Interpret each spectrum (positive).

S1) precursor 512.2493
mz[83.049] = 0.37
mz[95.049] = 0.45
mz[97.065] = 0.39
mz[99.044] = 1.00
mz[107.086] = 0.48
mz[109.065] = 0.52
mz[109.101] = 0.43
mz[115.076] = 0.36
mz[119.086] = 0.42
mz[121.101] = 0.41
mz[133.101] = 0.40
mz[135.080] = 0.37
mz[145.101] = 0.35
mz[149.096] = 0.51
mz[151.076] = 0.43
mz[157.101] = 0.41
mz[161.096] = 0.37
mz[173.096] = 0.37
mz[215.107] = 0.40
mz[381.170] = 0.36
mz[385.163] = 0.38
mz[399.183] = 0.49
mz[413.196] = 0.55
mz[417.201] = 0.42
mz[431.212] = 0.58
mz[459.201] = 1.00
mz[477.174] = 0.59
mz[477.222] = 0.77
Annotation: Tentative composition C25H38NO10+. Elutes at 6.8 min.
Peak assignments: 83.049 C5H7O+; 95.049 C6H7O+; 97.065 C6H9O+; 99.044 C5H7O2+; 107.086 C8H11+; 109.065 C7H9O+; 109.101 C8H13+; 115.076 C6H11O2+; 119.086 C9H11+; 121.101 C9H13+; 133.101 C10H13+; 135.080 C9H11O+; 145.101 C11H13+; 149.096 C10H13O+; 151.076 C9H11O2+; 157.101 C12H13+; 161.096 C11H13O+; 173.096 C12H13O+; 215.107 C14H15O2+; 381.170 C23H25O5+ (loss of C2H13NO5); 413.196 C24H29O6+ (loss of CH9NO4); 459.201 C25H31O8+ (loss of 2 H2O + NH3)

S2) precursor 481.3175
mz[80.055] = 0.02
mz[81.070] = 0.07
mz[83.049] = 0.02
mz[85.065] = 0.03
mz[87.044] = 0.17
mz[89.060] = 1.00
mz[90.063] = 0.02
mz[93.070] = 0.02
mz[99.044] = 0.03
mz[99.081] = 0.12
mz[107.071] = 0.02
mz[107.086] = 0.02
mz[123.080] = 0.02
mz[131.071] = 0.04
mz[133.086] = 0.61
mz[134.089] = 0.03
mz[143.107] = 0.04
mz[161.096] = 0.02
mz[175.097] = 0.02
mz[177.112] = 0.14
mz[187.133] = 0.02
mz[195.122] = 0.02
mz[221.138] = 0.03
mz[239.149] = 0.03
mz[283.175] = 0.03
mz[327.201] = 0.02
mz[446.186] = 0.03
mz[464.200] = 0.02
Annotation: Low-mass fragments fit 133.086 C6H13O3+, 99.081 C6H11O+, 89.060 C4H9O2+, 87.044 C4H7O2+, 81.070 C6H9+. Formula candidates: C27H45O7+ 0.28. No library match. Elutes at 6.2 min.

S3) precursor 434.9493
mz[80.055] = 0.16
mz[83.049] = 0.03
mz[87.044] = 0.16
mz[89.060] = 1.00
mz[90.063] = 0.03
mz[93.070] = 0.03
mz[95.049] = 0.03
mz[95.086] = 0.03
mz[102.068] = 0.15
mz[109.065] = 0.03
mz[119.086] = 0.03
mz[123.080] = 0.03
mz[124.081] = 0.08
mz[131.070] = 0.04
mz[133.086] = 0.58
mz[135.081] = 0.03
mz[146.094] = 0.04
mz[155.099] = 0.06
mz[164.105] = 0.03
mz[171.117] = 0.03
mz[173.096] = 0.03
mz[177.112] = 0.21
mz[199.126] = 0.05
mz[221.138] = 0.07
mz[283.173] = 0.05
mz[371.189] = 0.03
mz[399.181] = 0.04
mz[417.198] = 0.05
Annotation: Low-mass fragments fit 133.086 C6H13O3+, 89.060 C4H9O2+, 87.044 C4H7O2+. Formula: undetermined. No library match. Elutes at 6.0 min.

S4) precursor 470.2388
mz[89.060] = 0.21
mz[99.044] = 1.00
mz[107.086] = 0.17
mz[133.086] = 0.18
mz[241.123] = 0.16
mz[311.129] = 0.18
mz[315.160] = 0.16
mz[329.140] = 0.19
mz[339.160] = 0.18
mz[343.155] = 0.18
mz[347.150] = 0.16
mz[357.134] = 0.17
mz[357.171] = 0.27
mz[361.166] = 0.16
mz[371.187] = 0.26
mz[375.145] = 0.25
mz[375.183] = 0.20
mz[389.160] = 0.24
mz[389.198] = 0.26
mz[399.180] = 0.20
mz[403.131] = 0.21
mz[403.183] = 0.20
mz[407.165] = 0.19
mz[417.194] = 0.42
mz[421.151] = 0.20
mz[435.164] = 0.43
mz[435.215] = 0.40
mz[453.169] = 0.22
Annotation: Ion C23H36NO9+, likely [M+NH4]+ of C23H32O9; structure open. Elutes at 6.6 min.
Peak assignments: 89.060 C4H9O2+; 99.044 C5H7O2+; 107.086 C8H11+; 133.086 C6H13O3+; 241.123 C16H17O2+; 339.160 C21H23O4+ (loss of C2H13NO5); 343.155 C20H23O5+ (loss of C3H13NO4); 357.134 C20H21O6+ (loss of C3H15NO3); 357.171 C21H25O5+ (loss of C2H11NO4); 375.145 C20H23O7+ (loss of C3H13NO2); 389.160 C21H25O7+ (loss of C2H11NO2); 399.180 C23H27O6+ (loss of H9NO3); 403.183 C18H29NO9+•

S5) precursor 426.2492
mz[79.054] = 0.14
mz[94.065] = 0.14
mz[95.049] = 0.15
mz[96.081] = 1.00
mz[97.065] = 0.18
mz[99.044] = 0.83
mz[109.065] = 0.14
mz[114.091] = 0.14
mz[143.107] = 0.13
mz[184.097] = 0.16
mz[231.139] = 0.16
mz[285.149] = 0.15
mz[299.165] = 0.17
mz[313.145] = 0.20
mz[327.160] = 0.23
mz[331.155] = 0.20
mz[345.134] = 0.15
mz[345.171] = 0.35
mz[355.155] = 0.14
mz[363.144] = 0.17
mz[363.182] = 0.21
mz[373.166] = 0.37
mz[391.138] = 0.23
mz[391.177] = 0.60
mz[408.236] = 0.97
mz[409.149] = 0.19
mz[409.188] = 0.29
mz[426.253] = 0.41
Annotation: Tentative composition C22H36NO7+. This scan alone may not settle the call. Elutes at 6.2 min.
Peak assignments: 79.054 C6H7+; 94.065 C6H8N+; 95.049 C6H7O+; 96.081 C6H10N+; 97.065 C6H9O+; 99.044 C5H7O2+; 109.065 C7H9O+; 114.091 C6H12NO+; 143.107 C8H15O2+; 184.097 C9H14NO3+; 231.139 C15H19O2+ (loss of C7H17NO5); 299.165 C19H23O3+ (loss of C3H13NO4); 313.145 C19H21O4+ (loss of C3H15NO3); 327.160 C20H23O4+ (loss of C2H13NO3); 426.253 C22H36NO7+ (precursor)

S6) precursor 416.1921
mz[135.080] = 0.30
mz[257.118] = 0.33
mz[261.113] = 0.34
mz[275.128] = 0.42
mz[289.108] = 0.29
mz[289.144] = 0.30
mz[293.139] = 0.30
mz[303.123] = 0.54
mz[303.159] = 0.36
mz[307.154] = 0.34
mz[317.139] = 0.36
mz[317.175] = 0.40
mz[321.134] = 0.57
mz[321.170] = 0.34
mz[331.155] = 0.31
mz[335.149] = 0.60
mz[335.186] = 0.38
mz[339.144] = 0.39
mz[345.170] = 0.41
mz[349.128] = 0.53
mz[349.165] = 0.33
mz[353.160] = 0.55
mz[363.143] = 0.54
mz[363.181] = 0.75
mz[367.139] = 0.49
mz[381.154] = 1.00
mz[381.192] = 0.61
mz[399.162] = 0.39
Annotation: Ion C19H30NO9+, likely [M+NH4]+ of C19H26O9; structure open. Elutes at 6.3 min.
Peak assignments: 135.080 C9H11O+; 257.118 C16H17O3+ (loss of C3H13NO6); 275.128 C16H19O4+ (loss of C3H11NO5); 289.108 C16H17O5+ (loss of C3H13NO4); 289.144 C17H21O4+ (loss of C2H9NO5); 293.139 C16H21O5+ (loss of C3H9NO4); 303.123 C17H19O5+ (loss of C2H11NO4); 303.159 C18H23O4+ (loss of CH7NO5); 307.154 C17H23O5+ (loss of C2H7NO4); 317.139 C18H21O5+ (loss of CH9NO4); 321.134 C17H21O6+ (loss of C2H9NO3); 321.170 C18H25O5+ (loss of CH5NO4); 335.149 C18H23O6+ (loss of CH7NO3); 339.144 C17H23O7+ (loss of C2H7NO2); 349.128 C18H21O7+ (loss of CH9NO2); 353.160 C18H25O7+ (loss of CH5NO2); 367.139 C18H23O8+ (loss of CH7NO)

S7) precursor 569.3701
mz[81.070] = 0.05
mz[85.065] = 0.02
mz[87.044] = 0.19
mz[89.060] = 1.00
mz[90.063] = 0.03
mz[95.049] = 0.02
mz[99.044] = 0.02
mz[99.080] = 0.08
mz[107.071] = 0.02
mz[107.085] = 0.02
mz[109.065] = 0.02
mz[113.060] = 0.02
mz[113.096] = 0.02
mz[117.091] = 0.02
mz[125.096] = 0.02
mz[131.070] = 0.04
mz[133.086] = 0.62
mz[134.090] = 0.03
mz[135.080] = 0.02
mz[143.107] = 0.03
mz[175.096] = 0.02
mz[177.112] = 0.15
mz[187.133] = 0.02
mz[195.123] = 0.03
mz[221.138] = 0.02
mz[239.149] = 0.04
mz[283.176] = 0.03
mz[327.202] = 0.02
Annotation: Low-mass fragments fit 133.086 C6H13O3+, 99.080 C6H11O+, 89.060 C4H9O2+, 87.044 C4H7O2+. Formula candidates: C31H53O9+ 0.30. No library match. Elutes at 6.5 min.

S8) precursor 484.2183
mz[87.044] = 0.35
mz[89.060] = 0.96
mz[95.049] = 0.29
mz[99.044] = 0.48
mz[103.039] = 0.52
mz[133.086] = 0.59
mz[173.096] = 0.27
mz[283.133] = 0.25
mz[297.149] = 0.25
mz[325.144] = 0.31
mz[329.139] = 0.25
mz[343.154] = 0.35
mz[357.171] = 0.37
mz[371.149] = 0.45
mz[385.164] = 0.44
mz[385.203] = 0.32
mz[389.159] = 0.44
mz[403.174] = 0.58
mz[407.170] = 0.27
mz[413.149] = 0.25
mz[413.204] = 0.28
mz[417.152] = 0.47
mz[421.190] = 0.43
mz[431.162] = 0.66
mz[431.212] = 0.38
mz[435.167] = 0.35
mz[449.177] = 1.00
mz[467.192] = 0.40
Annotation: The ion is C23H34NO10+. Elutes at 6.3 min.
Peak assignments: 87.044 C4H7O2+; 89.060 C4H9O2+; 95.049 C6H7O+; 99.044 C5H7O2+; 103.039 C4H7O3+; 133.086 C6H13O3+; 173.096 C12H13O+; 325.144 C20H21O4+ (loss of C3H13NO6); 343.154 C20H23O5+ (loss of C3H11NO5); 357.171 C21H25O5+ (loss of C2H9NO5); 371.149 C21H23O6+ (loss of C2H11NO4); 385.164 C22H25O6+ (loss of CH9NO4); 389.159 C21H25O7+ (loss of C2H9NO3); 407.170 C21H27O8+ (loss of C2H7NO2); 413.204 C20H31NO8+•; 467.192 C23H31O10+ (loss of NH3)

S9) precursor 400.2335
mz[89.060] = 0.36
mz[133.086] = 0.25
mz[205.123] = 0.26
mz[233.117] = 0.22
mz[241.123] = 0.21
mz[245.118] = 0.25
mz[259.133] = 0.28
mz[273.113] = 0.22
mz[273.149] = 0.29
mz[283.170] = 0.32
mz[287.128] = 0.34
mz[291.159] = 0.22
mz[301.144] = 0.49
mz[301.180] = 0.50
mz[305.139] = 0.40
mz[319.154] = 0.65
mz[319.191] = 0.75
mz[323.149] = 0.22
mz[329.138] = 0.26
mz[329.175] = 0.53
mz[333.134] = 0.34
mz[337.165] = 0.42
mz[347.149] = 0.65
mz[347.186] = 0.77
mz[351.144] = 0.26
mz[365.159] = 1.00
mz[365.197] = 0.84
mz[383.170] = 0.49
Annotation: Ion C20H34NO7+, likely [M+NH4]+ of C20H30O7; structure open. Elutes at 6.0 min.
Peak assignments: 89.060 C4H9O2+; 133.086 C6H13O3+; 205.123 C13H17O2+ (loss of C7H17NO5); 273.149 C17H21O3+ (loss of C3H13NO4); 283.170 C19H23O2+ (loss of CH11NO5); 287.128 C17H19O4+ (loss of C3H15NO3); 291.159 C17H23O4+ (loss of C3H11NO3); 301.144 C18H21O4+ (loss of C2H13NO3); 301.180 C19H25O3+ (loss of CH9NO4); 305.139 C17H21O5+ (loss of C3H13NO2); 319.154 C18H23O5+ (loss of C2H11NO2); 319.191 C19H27O4+ (loss of CH7NO3); 323.149 C17H23O6+ (loss of C3H11NO); 329.175 C20H25O4+ (loss of H9NO3); 337.165 C18H25O6+ (loss of C2H9NO); 347.186 C20H27O5+ (loss of 2 H2O + NH3); 365.197 C20H29O6+ (loss of H2O + NH3)

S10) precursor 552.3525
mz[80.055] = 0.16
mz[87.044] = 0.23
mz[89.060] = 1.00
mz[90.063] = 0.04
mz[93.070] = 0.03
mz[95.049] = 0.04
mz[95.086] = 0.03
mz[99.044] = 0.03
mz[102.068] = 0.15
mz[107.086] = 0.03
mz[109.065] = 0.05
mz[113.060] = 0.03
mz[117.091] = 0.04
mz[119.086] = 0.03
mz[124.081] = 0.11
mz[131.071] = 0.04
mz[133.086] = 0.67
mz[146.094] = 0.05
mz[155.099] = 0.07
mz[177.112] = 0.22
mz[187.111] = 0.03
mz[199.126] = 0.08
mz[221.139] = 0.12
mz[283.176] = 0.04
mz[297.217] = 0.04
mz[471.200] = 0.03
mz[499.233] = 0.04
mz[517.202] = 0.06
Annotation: Low-mass fragments fit 133.086 C6H13O3+, 89.060 C4H9O2+, 87.044 C4H7O2+. Formula: undetermined. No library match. Elutes at 6.4 min.

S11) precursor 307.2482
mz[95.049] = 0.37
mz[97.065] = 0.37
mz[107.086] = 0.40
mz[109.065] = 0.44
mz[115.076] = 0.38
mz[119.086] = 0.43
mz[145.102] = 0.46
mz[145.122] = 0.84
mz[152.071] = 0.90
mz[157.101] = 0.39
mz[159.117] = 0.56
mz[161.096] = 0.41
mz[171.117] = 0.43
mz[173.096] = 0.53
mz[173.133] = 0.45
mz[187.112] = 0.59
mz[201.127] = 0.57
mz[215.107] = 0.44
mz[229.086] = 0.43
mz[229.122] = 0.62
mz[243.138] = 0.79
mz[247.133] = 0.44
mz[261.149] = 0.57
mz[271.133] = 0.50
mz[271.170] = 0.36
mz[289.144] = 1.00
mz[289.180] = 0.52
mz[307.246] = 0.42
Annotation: Tentative composition C16H35O5+. This scan alone may not settle the call. Elutes at 6.1 min.

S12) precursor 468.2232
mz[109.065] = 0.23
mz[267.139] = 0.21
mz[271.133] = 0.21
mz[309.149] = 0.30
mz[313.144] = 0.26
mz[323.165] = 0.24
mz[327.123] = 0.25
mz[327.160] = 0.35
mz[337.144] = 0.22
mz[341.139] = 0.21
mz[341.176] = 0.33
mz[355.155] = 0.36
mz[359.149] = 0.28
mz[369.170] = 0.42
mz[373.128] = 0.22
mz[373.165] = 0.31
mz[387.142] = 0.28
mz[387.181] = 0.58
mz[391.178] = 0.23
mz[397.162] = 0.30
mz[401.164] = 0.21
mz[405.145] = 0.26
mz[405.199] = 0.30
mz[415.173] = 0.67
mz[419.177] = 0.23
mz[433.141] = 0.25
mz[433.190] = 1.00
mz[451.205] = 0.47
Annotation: The ion is C23H34NO9+. Elutes at 6.3 min.
Peak assignments: 109.065 C7H9O+; 271.133 C17H19O3+ (loss of C6H15NO6); 309.149 C20H21O3+ (loss of C3H13NO6); 323.165 C21H23O3+ (loss of C2H11NO6); 327.160 C20H23O4+ (loss of C3H11NO5); 337.144 C21H21O4+ (loss of C2H13NO5); 341.139 C20H21O5+ (loss of C3H13NO4); 341.176 C21H25O4+ (loss of C2H9NO5); 355.155 C21H23O5+ (loss of C2H11NO4); 359.149 C20H23O6+ (loss of C3H11NO3); 369.170 C22H25O5+ (loss of CH9NO4); 373.128 C20H21O7+ (loss of C3H13NO2); 373.165 C21H25O6+ (loss of C2H9NO3); 387.181 C22H27O6+ (loss of CH7NO3); 405.199 C18H31NO9+•

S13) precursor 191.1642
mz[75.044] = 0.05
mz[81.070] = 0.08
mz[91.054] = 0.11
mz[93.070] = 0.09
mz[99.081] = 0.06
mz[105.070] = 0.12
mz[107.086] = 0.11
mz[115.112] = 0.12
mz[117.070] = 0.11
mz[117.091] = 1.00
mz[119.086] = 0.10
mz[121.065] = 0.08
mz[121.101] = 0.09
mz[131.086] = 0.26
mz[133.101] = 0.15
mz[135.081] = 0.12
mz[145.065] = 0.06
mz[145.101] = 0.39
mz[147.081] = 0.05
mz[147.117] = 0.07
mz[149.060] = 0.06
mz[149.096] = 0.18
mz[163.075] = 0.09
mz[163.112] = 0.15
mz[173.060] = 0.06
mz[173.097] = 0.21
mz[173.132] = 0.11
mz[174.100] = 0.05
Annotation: Ion C10H23O3+, likely [M+H]+ of C10H22O3; structure open. Elutes at 6.9 min.

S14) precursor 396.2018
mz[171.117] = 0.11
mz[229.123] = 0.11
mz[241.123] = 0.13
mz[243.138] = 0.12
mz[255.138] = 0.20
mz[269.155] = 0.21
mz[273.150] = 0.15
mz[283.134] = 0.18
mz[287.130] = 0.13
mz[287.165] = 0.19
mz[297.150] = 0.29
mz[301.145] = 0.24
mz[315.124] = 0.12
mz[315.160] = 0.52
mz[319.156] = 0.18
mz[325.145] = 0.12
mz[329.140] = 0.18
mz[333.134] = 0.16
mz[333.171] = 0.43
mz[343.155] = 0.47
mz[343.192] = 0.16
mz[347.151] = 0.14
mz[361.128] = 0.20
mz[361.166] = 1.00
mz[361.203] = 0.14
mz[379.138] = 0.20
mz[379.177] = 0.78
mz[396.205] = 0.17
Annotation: Ion C20H30NO7+, likely [M+NH4]+ of C20H26O7; structure open. Elutes at 6.6 min.

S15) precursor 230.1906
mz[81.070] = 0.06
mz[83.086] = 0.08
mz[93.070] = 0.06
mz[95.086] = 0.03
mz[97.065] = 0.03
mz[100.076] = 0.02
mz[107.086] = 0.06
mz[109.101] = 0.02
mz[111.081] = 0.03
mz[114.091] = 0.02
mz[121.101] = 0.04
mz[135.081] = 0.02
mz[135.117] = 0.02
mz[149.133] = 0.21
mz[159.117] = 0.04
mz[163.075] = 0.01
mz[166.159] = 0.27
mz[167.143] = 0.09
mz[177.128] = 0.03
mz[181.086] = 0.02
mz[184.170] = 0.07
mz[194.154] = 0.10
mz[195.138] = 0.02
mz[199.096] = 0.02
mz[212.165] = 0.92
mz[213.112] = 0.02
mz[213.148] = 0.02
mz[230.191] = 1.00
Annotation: Low-mass fragments fit 149.133 C11H17+, 107.086 C8H11+, 93.070 C7H9+, 83.086 C6H11+, 81.070 C6H9+. Formula: undetermined. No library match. Elutes at 6.6 min.

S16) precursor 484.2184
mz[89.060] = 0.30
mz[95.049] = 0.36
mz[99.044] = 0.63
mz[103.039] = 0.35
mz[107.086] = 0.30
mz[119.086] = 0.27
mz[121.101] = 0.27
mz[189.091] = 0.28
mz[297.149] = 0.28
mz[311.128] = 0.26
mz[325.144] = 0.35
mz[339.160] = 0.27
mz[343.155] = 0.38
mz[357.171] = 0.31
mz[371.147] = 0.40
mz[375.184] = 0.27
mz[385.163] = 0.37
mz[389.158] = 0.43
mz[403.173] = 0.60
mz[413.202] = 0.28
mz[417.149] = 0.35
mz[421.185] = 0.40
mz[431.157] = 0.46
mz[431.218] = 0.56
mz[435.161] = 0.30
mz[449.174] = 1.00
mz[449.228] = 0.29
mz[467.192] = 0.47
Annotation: Ion C23H34NO10+, likely [M+NH4]+ of C23H30O10; structure open. Elutes at 6.6 min.
Peak assignments: 89.060 C4H9O2+; 95.049 C6H7O+; 99.044 C5H7O2+; 103.039 C4H7O3+; 107.086 C8H11+; 119.086 C9H11+; 121.101 C9H13+; 189.091 C12H13O2+; 325.144 C20H21O4+ (loss of C3H13NO6); 339.160 C21H23O4+ (loss of C2H11NO6); 343.155 C20H23O5+ (loss of C3H11NO5); 357.171 C21H25O5+ (loss of C2H9NO5); 421.185 C22H29O8+ (loss of CH5NO2); 467.192 C23H31O10+ (loss of NH3)

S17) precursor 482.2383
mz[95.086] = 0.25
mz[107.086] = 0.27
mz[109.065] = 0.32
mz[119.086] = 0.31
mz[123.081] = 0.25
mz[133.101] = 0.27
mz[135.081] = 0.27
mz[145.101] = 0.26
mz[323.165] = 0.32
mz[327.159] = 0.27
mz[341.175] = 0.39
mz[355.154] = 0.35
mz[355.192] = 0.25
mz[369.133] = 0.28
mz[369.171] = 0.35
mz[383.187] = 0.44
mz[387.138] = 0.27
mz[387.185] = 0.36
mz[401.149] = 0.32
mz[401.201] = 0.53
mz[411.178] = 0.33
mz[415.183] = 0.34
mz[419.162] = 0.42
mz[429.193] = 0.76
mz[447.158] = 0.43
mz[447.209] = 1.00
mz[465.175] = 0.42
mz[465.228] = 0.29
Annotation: The ion is C24H36NO9+. Elutes at 6.6 min.

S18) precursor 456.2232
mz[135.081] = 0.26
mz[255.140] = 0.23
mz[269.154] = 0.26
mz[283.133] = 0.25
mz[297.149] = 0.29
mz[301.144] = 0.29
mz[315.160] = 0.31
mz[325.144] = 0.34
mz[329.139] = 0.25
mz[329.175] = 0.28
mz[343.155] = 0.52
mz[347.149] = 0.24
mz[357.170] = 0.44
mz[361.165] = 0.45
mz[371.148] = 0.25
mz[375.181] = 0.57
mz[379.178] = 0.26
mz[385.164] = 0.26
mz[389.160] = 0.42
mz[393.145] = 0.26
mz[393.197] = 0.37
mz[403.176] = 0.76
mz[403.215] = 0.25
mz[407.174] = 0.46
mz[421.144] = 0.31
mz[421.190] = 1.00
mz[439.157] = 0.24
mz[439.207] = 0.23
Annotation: Ion C22H34NO9+, likely [M+NH4]+ of C22H30O9; structure open. Elutes at 6.7 min.
Peak assignments: 135.081 C9H11O+; 297.149 C19H21O3+ (loss of C3H13NO6); 315.160 C19H23O4+ (loss of C3H11NO5); 325.144 C20H21O4+ (loss of C2H13NO5); 329.139 C19H21O5+ (loss of C3H13NO4); 329.175 C20H25O4+ (loss of C2H9NO5); 343.155 C20H23O5+ (loss of C2H11NO4); 347.149 C19H23O6+ (loss of C3H11NO3); 357.170 C21H25O5+ (loss of CH9NO4); 361.165 C20H25O6+ (loss of C2H9NO3); 375.181 C21H27O6+ (loss of CH7NO3); 389.160 C21H25O7+ (loss of CH9NO2); 403.176 C22H27O7+ (loss of 2 H2O + NH3)

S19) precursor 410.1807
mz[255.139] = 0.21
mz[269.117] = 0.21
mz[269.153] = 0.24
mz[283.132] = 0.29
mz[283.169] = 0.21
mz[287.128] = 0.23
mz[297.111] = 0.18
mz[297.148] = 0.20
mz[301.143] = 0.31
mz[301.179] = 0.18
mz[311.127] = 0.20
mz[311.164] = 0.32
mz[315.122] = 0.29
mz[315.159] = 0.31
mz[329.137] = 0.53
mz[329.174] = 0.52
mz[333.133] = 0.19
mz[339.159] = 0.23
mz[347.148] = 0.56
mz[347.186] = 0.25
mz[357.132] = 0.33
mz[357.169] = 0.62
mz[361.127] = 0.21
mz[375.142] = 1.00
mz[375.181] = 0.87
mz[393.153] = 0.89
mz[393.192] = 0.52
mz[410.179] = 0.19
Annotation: Ion C20H28NO8+, likely [M+NH4]+ of C20H24O8; structure open. Elutes at 6.3 min.

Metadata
Source given for the study: environmental samples
Acquired on: Q Exactive
Study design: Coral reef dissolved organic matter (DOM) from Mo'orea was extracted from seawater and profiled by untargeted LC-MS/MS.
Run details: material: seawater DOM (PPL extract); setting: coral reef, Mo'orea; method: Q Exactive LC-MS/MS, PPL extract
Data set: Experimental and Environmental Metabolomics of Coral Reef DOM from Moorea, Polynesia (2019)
